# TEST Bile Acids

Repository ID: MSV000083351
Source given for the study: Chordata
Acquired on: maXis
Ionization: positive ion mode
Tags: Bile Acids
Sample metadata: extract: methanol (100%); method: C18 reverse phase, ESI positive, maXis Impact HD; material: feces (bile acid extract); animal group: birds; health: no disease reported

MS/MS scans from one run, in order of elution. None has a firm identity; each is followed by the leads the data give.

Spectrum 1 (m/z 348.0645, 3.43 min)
145.0974:1
156.9953:2
158.0011:1
159.0433:7 "C10H7O2+"
160.0490:2
175.0438:5
181.0712:1
191.0340:10 "C10H7O4+"
192.0382:2
255.9884:1
299.7731:1
305.0834:1
316.0376:100 "C14H10N3O4S+ (CH4O lost)"
317.0424:12
318.0405:4
348.0639:13 "precursor"
ID: Tentatively COC(=O)Nc1nc2ccc(S(=O)(=O)c3ccc(O)cc3)cc2[nH]1 (C15H13N3O5S, [M+H]+).
Possible structures for C15H13N3O5S [M+H]+ (probability): COC(=O)Nc1nc2ccc(S(=O)(=O)c3ccc(O)cc3)cc2[nH]1 0.64 | other 0.36

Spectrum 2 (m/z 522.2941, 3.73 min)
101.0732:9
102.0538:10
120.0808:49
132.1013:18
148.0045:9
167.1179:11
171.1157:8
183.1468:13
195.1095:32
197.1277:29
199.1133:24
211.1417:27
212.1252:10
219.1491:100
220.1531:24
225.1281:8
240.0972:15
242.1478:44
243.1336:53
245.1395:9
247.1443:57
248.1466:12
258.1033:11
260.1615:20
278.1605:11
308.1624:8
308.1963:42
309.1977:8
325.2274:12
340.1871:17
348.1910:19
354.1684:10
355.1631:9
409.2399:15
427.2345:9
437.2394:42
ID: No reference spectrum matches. Formula: undetermined. By mass alone: 167.1179 C9H15N2O+, 120.0808 C8H10N+. Often a marker: 120.0808 (phenylalanine immonium); isomers are possible.

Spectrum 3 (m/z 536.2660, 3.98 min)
121.0559:5
139.1147:5
145.1040:5 "C8H17S+"
148.0044:100 "C2H7NNaO3S+"
149.0036:8 "C6H6NaOS+"
208.0600:5 "C10H10NO4+"
215.1396:4 "C13H20NaO+"
247.1671:6 "C14H24NaO2+"
273.0388:4
302.9479:5
337.2485:6
359.2325:10
375.2148:6 "C20H32NaO5+"
377.2491:5 "C21H38NaO2S+"
380.8151:5
394.2498:6
411.2495:14 "C24H36NaO4+"
457.2868:4
462.2544:6
462.2885:7
471.1272:4
480.2596:5
482.2343:5
484.2489:17
485.2576:10 "C25H41O7S+ (CH2NNa lost)"
500.2470:13
501.2484:5
502.2611:11
514.7187:4
518.2547:23 "C26H41NNaO6S+ (H2O lost)"
519.2629:7
520.2678:13
534.3204:5
ID: Ion C26H43NNaO7S+, likely [M+Na]+ of C26H43NO7S; structure open.

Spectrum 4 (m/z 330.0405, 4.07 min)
113.0112:1
122.9991:3
151.0197:1
158.9761:100 "C7H5Cl2+"
159.9811:11
160.9504:2
160.9743:47 "C4H2ClN2O3+"
161.9765:1
171.1201:1
172.9557:5 "C7H3Cl2O+"
174.9525:2
185.9846:1
186.9715:11 "C8H5Cl2O+"
188.9674:4
200.9945:3
220.0270:2
256.0034:36 "C10H8Cl2N3O+ (C3H6O2 lost)"
257.0093:5
258.0021:17
262.9991:1
316.1833:1
330.0401:5 "precursor"
ID: Tentatively OCC1COC(Cn2cncn2)(c2ccc(Cl)cc2Cl)O1 (C13H13Cl2N3O3, [M+H]+). Likely class: Benzene and substituted derivatives.
Possible structures for C13H13Cl2N3O3 [M+H]+ (probability): OCC1COC(Cn2cncn2)(c2ccc(Cl)cc2Cl)O1 0.70 | CCOC(=O)C(O)(Cn1cncn1)c1ccc(Cl)cc1Cl (in silico) 0.03 | other 0.27

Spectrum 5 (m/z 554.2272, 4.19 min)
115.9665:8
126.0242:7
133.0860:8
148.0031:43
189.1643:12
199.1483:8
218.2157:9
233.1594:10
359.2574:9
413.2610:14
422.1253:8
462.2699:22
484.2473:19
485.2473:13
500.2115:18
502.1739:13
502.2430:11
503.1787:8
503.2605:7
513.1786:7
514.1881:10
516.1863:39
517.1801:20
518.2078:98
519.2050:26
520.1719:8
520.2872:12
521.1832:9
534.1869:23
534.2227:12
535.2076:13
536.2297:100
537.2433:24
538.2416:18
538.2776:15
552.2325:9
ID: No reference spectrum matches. Formula: undetermined. Neutral losses: HF to 534.2227, 2 H2O to 518.2078. By mass alone: 133.0860 C6H13O3+.

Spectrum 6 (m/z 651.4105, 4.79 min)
109.1008:14 "C8H13+"
121.1019:14 "C9H13+"
135.1163:17 "C10H15+"
139.1119:11 "C9H15O+"
141.0177:100 "C6H5O4+"
145.1010:12 "C11H13+"
147.1192:16
149.1328:16 "C11H17+"
161.1311:24
163.1459:14
173.1295:10
175.1464:13
177.1634:9 "C13H21+"
189.1622:28
190.1645:14
191.1787:15 "C14H23+"
201.1650:32
203.1811:30
205.1592:12 "C14H21O+"
207.1748:17 "C14H23O+"
213.1641:10 "C16H21+"
215.1795:11 "C16H23+"
217.1921:9
219.1741:37 "C15H23O+"
231.1721:16
233.1902:10 "C16H25O+"
245.1884:13
263.2005:35 "C17H27O2+"
285.2142:12
331.2605:13
421.3444:32
422.3511:19
439.3573:41 "C30H47O2+"
440.3632:17
457.3694:23
458.3702:10
ID: Best ion formula, uncertain: C36H59O10+.

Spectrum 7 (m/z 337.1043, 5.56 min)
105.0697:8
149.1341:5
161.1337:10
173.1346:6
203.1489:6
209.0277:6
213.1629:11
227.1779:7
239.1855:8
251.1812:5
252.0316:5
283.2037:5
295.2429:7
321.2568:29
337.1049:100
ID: Composition C18H18NaO5+; not identified further. Another ion of the same compound would help confirm this.

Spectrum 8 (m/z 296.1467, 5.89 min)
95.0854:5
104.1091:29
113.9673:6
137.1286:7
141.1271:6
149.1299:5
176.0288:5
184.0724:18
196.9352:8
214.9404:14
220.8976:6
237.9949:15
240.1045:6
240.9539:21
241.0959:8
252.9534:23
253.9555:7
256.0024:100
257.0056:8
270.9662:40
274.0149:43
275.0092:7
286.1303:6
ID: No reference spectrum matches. Formula: undetermined. By mass alone: 141.1271 C9H17O+, 95.0854 C7H11+.

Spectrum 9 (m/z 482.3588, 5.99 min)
104.1070:50 "C5H14NO+"
105.1133:4
124.9981:14
181.0159:4
181.0352:5
184.0724:100 "C5H15NO4P+"
185.0752:9
269.1920:4
308.2863:4
339.2878:6
355.8798:4
482.3601:34 "precursor"
ID: Likely the lipid LPC O-16:0 (C24H52NO6P, [M+H]+).

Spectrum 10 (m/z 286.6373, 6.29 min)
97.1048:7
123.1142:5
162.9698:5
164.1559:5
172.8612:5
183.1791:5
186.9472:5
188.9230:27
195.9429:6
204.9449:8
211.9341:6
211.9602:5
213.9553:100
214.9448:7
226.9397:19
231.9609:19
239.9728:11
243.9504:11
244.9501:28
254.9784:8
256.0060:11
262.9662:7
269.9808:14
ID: Likely inorganic or metal-containing ion.

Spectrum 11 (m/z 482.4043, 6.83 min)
95.0856:3
127.9931:4
133.0861:100
134.0866:4
135.0901:3
144.0797:4
151.1000:4
159.9884:3
171.9896:3
177.1113:47
195.1236:9 "C8H19O5+"
205.0256:3
211.9467:4
215.1071:3
221.1344:8
239.1505:27
283.1745:75 "C12H27O7+"
284.1795:9
285.1803:4
337.1990:3
360.1659:3
362.7351:3
363.2307:3
389.2515:3
ID: Ion C25H56NO7+, likely [M+NH4]+ of C25H52O7; structure open. Likely class: Organooxygen compounds.
Possible structures for C25H52O7 [M+NH4]+ (probability): CCCCCCCCCCCCCOCCOCCOCCOCCOCCOCCO 0.24 | CCCCCCCCCCCC(C)OCCOCCOCCOCCOCCOCCO (in silico) 0.08 | other 0.68

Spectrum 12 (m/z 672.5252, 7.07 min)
113.0620:9
117.0826:6
118.0957:6
133.0854:100 "C6H13O3+"
134.0878:11
175.0955:10 "C8H15O4+"
177.1103:49
178.1154:7
221.1438:5
347.1881:9
407.2393:6
459.2802:30 "C20H43O11+"
622.0406:19
672.5250:7 "precursor"
ID: Best ion formula, uncertain: C34H74NO11+. The call may need more than this one scan.
Possible structures for C34H70O11 [M+NH4]+ (probability): CCCCCCCCCCCCCCOCCOCCOCCOCCOCCOCCOCCOCCOCCOCCO 0.31 | other 0.69

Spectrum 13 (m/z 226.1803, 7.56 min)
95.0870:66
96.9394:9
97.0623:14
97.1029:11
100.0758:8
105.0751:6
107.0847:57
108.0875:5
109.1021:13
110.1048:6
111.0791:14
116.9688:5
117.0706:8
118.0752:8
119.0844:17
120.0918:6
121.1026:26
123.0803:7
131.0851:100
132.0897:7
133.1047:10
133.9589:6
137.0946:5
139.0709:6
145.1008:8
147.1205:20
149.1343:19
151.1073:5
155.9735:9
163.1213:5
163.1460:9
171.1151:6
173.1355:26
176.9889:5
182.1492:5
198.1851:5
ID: Best ion formula, uncertain: C13H24NO2+. The call may need more than this one scan.

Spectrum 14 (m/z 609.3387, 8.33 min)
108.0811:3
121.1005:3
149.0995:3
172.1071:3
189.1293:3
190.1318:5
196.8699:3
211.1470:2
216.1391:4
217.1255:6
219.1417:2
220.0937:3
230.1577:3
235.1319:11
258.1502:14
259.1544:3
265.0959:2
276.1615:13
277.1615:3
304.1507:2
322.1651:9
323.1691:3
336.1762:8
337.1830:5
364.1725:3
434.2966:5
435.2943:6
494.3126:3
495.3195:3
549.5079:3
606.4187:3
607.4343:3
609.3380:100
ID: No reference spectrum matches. Formula: undetermined. By mass alone: 121.1005 C9H13+, 108.0811 C7H10N+.

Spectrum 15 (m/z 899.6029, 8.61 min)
165.0560:2
208.8964:2
218.0719:3
219.1745:100 "C15H23O+"
220.1748:15
221.1765:3
307.0699:2
413.2604:6
414.3444:2
464.2719:2
681.4268:5
899.6033:41 "precursor"
ID: Best ion formula, uncertain: C56H83O9+. Another ion of the same compound would help confirm this.

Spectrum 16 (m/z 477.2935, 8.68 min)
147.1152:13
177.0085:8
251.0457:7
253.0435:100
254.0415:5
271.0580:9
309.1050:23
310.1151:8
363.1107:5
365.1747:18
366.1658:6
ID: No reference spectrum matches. Formula candidates: C24H42N2NaO6+ (score 0.13, explains 48%).
